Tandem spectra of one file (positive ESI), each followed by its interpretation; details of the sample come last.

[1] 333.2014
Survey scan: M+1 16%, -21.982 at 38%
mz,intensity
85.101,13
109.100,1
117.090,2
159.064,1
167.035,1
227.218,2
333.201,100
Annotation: Tentative composition C18H30NaO4+. Another ion of the same compound would help confirm this. Confidence 0.66. It comes off at 97 s. Energy setting: 27.
Peak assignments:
85.101 = C6H13+
109.100 = C8H13+
117.090 = C6H13O2+
159.064 = C7H11O4+
333.201 = C18H30NaO4+ precursor

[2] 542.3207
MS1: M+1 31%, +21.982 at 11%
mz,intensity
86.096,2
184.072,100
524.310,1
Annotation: Likely formula C28H48NO7P ([M+H]+, ion C28H49NO7P+). Class: Glycerophospholipids. A better scan would help confirm this. Confidence 0.91. It comes off at 97 s. Energy setting: 27.
Peak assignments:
184.072 = C5H15NO4P+

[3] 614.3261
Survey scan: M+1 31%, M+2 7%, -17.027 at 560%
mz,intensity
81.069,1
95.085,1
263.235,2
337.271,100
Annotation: Likely the lipid LPI 18:2 (C27H49O12P, [M+NH4]+). Another ion of the same compound would help confirm this. Confidence 0.80. It comes off at 97 s. Energy setting: 27.
Peak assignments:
337.271 = C21H37O3+

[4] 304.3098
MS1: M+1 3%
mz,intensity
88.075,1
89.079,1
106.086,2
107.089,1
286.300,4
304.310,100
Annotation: Small ions: 88.075 C4H10NO+. It comes off at 95 s. Energy setting: 27.

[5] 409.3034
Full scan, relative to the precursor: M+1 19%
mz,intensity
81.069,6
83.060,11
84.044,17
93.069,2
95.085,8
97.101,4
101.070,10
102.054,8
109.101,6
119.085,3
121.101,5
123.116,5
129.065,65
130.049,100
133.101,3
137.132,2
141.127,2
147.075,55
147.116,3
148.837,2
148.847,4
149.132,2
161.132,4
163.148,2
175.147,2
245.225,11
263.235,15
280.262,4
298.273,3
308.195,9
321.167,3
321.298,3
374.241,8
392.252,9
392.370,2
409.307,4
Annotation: Likely formula C23H40N2O4 ([M+H]+, ion C23H41N2O4+). Class: Carboxylic acids and derivatives. Confidence 0.89. It comes off at 98 s. Energy setting: 27.
Peak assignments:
81.069 = C6H9+
83.060 = C4H7N2+
84.044 = C4H6NO+
95.085 = C7H11+
97.101 = C7H13+
101.070 = C4H9N2O+
102.054 = C4H8NO2+
109.101 = C8H13+
121.101 = C9H13+
123.116 = C9H15+
129.065 = C5H9N2O2+
130.049 = C5H8NO3+
147.075 = C5H11N2O3+
245.225 = C18H29+
263.235 = C18H31O+
280.262 = C18H34NO+
409.307 = C23H41N2O4+ precursor

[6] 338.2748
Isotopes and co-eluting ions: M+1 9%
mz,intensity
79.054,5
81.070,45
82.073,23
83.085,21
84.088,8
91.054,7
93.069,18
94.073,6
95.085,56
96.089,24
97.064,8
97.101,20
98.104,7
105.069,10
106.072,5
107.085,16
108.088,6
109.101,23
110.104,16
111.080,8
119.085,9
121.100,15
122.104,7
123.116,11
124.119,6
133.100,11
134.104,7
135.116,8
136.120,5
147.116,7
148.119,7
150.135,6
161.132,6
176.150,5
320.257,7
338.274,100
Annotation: Tentatively the lipid MG 18:2 (C21H38O4, [M+H-H2O]+). What was isolated is the M+1 isotope of that ion. Confidence 0.66. It comes off at 97 s. Energy setting: 27.

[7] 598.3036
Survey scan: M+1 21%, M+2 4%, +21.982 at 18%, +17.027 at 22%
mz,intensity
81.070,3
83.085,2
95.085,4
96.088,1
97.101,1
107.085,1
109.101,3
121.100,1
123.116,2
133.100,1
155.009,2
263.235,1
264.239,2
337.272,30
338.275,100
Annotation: Ion formula C27H50O12P+; adduct and structure open. What was isolated is the M+1 isotope of that ion. It comes off at 95 s. Energy setting: 27.

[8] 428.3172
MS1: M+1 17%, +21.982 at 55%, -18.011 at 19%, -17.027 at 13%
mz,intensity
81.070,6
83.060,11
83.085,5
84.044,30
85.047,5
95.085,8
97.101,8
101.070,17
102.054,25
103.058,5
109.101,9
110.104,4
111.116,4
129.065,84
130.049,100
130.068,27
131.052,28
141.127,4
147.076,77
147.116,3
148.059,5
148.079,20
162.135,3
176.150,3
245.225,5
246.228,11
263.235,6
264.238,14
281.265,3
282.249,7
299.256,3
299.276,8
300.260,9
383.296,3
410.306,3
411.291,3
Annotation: Small ions: 130.049 C5H8NO3+, 109.101 C8H13+, 102.054 C4H8NO2+, 101.070 C4H9N2O+, 97.101 C7H13+, 95.085 C7H11+, 84.044 C4H6NO+, 83.085 C6H11+, 83.060 C4H7N2+, 81.070 C6H9+. It comes off at 98 s. Energy setting: 27.

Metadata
Sample origin: Helicoverpa armigera
MS platform: Thermo Fusion Tribrid Orbitrap
Study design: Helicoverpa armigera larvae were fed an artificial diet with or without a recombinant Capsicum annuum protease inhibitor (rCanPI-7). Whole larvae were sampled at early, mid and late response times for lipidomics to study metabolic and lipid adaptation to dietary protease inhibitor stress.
Sample: medium: artificial diet; material: whole larvae; time: early response (0.5-6 h); method: positive mode; treatment: artificial diet with rCanPI-7 protease inhibitor
Study: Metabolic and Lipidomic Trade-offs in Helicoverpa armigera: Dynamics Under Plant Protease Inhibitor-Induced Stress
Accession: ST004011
